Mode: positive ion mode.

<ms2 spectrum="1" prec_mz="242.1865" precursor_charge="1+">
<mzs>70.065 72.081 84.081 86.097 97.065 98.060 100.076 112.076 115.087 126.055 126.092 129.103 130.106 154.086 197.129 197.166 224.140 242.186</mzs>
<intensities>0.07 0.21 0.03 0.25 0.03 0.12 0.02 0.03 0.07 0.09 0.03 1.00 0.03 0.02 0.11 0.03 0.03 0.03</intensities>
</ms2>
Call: Composition C12H24N3O2+; not identified further. Class: Carboxylic acids and derivatives. This scan alone may not settle the call. Confidence 0.96. Retention time: 99 s.
Assigned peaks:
  m/z 70.065 C4H8N+
  m/z 72.081 C4H10N+
  m/z 86.097 C5H12N+
  m/z 98.060 C5H8NO+
  m/z 115.087 C5H11N2O+
  m/z 126.055 C6H8NO2+
  m/z 129.103 C6H13N2O+
  m/z 197.129 C10H17N2O2+ loss of C2H7N
  m/z 242.186 C12H24N3O2+ precursor

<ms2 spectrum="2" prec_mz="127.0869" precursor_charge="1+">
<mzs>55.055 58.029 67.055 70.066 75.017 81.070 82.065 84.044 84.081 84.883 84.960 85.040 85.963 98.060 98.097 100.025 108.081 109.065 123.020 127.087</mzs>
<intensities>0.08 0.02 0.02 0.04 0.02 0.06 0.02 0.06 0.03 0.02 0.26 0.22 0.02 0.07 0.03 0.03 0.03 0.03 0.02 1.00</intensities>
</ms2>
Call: Likely formula C6H10N2O ([M+H]+, ion C6H11N2O+). Confidence 0.80. Retention time: 106 s.
Assigned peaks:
  m/z 55.055 C4H7+ loss of C2H4N2O
  m/z 58.029 C2H4NO+ loss of C4H7N
  m/z 67.055 C5H7+ loss of CH4N2O
  m/z 70.066 C4H8N+ loss of C2H3NO
  m/z 82.065 C5H8N+ loss of CH3NO
  m/z 84.044 C4H6NO+ loss of C2H5N
  m/z 84.081 C5H10N+ loss of HNCO
  m/z 85.040 C3H5N2O+ loss of C3H6
  m/z 98.060 C5H8NO+ loss of CH3N
  m/z 127.087 C6H11N2O+ precursor

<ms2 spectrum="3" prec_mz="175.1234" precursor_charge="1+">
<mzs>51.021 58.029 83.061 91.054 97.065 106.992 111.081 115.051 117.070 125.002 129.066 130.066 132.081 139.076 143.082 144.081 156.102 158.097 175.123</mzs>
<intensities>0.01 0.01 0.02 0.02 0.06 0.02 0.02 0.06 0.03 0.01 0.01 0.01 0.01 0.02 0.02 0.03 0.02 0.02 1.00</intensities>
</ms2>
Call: Composition C11H15N2+; not identified further. This scan alone may not settle the call. Retention time: 101 s.

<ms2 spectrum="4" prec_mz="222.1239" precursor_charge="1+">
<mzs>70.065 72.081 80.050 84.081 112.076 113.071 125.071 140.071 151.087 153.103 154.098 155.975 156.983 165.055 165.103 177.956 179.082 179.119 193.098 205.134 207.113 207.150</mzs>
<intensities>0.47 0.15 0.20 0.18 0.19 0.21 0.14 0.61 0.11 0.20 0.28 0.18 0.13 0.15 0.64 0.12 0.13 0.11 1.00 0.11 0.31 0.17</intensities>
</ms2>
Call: Composition C11H16N3O2+; not identified further. This scan alone may not settle the call. Confidence 0.95. Retention time: 102 s.
Assigned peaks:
  m/z 70.065 C4H8N+
  m/z 72.081 C4H10N+
  m/z 80.050 C5H6N+
  m/z 84.081 C5H10N+
  m/z 112.076 C6H10NO+
  m/z 113.071 C5H9N2O+
  m/z 125.071 C6H9N2O+ loss of C5H7NO
  m/z 140.071 C7H10NO2+ loss of C4H6N2
  m/z 151.087 C8H11N2O+ loss of C3H5NO
  m/z 153.103 C8H13N2O+ loss of C3H3NO
  m/z 154.098 C7H12N3O+ loss of C4H4O
  m/z 165.103 C9H13N2O+ loss of C2H3NO
  m/z 179.082 C9H11N2O2+ loss of C2H5N
  m/z 179.119 C10H15N2O+ loss of HNCO
  m/z 193.098 C10H13N2O2+ loss of CH3N

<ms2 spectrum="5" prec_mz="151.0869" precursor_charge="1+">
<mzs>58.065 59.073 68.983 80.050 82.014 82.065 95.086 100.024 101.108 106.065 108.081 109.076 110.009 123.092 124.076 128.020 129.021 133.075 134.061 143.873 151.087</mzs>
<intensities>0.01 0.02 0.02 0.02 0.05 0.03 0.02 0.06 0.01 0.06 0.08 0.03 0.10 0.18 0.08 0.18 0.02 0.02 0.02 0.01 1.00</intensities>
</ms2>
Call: Composition C8H11N2O+; not identified further. Confidence 0.97. Retention time: 104 s.
Assigned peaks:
  m/z 58.065 C3H8N+ loss of C5H3NO
  m/z 80.050 C5H6N+ loss of C3H5NO
  m/z 82.065 C5H8N+ loss of C3H3NO
  m/z 95.086 C7H11+ loss of CN2O
  m/z 106.065 C7H8N+ loss of CH3NO
  m/z 108.081 C7H10N+ loss of HNCO
  m/z 109.076 C6H9N2+ loss of C2H2O
  m/z 123.092 C7H11N2+ loss of CO
  m/z 124.076 C7H10NO+ loss of HCN
  m/z 133.075 C8H9N2+ loss of H2O
  m/z 134.061 C8H8NO+ loss of NH3
  m/z 151.087 C8H11N2O+ precursor

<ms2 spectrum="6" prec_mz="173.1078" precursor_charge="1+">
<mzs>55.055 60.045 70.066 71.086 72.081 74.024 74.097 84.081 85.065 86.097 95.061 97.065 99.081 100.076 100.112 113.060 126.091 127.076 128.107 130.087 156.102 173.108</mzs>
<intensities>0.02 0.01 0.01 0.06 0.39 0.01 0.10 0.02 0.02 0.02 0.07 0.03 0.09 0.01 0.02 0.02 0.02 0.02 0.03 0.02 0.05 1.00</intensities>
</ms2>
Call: Tentative composition C11H13N2+. Retention time: 110 s.

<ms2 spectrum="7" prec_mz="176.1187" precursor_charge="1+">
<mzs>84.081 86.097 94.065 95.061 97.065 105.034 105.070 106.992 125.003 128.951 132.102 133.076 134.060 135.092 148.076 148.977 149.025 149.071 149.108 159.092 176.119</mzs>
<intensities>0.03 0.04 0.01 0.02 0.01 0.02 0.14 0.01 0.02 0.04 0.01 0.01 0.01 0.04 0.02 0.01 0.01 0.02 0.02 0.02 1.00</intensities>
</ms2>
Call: Tentative composition C10H14N3+. This scan alone may not settle the call. Confidence 0.67. Retention time: 107 s.
Assigned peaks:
  m/z 84.081 C5H10N+ loss of C5H4N2
  m/z 94.065 C6H8N+ loss of C4H6N2
  m/z 95.061 C5H7N2+ loss of C5H7N
  m/z 105.070 C8H9+ loss of C2H5N3
  m/z 133.076 C8H9N2+ loss of C2H5N
  m/z 135.092 C8H11N2+ loss of C2H3N
  m/z 149.108 C9H13N2+ loss of HCN
  m/z 159.092 C10H11N2+ loss of NH3
  m/z 176.119 C10H14N3+ precursor

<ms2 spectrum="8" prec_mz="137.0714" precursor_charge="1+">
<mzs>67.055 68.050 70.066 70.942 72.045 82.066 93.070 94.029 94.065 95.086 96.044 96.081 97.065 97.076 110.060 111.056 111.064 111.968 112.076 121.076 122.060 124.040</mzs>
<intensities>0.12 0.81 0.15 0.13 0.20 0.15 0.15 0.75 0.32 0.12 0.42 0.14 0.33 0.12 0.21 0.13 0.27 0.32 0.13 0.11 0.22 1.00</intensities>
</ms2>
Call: Composition C7H9N2O+; not identified further. Confidence 0.91. Retention time: 100 s.
Assigned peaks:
  m/z 67.055 C5H7+ loss of C2H2N2O
  m/z 68.050 C4H6N+ loss of C3H3NO
  m/z 70.066 C4H8N+ loss of C3HNO
  m/z 72.045 C3H6NO+ loss of C4H3N
  m/z 82.066 C5H8N+ loss of C2HNO
  m/z 94.029 C5H4NO+ loss of C2H5N
  m/z 94.065 C6H8N+ loss of HNCO
  m/z 96.044 C5H6NO+ loss of C2H3N
  m/z 97.065 C6H9O+ loss of CN2
  m/z 110.060 C6H8NO+ loss of HCN
  m/z 111.056 C5H7N2O+ loss of C2H2

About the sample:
Source: Homo sapiens
Acquired on: Q Exactive
Treatment: peroxymonosulfate bleaching
Method: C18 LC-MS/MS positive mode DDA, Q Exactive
Material: tooth crown (enamel and dentin)
Data set: phase 3 300 human teeth samples
